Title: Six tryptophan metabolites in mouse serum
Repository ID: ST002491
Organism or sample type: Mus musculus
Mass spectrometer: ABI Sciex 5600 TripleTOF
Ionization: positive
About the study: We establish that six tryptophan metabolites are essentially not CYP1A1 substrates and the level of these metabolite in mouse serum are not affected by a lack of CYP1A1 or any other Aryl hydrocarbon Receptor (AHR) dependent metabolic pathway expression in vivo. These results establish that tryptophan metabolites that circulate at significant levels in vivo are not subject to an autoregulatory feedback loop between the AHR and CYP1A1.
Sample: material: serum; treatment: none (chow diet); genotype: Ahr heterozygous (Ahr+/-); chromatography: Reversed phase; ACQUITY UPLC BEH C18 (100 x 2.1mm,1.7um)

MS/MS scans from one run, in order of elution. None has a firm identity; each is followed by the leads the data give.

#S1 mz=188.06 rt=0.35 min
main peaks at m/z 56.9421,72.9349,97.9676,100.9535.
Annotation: Likely inorganic or metal-containing ion. A better scan would help confirm this.

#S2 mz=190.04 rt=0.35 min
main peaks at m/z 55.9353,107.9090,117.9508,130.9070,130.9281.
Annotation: Likely inorganic or metal-containing ion. A better scan would help confirm this.

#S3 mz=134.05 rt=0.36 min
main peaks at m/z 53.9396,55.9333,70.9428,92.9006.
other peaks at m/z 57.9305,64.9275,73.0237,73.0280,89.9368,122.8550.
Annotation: Likely inorganic or metal-containing ion.

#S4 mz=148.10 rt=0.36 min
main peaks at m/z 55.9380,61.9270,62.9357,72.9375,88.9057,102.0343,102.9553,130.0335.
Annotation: Likely inorganic or metal-containing ion. A better scan would help confirm this.

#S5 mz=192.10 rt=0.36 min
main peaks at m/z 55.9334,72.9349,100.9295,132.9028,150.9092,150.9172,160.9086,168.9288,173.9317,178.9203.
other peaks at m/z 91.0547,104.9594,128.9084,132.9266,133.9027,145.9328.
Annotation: Likely inorganic or metal-containing ion.

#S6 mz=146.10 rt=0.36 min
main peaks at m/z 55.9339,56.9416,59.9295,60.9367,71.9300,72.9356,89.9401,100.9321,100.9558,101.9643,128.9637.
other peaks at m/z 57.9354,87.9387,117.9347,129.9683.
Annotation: Likely inorganic or metal-containing ion.

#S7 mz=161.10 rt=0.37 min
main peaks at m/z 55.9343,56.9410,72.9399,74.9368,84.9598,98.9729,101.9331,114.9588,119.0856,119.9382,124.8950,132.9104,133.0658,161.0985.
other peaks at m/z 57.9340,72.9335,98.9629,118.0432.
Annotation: Likely inorganic or metal-containing ion.

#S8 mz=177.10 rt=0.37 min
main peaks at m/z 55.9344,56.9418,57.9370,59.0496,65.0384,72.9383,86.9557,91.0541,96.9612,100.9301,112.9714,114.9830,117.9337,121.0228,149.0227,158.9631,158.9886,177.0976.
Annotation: Likely inorganic or metal-containing ion.
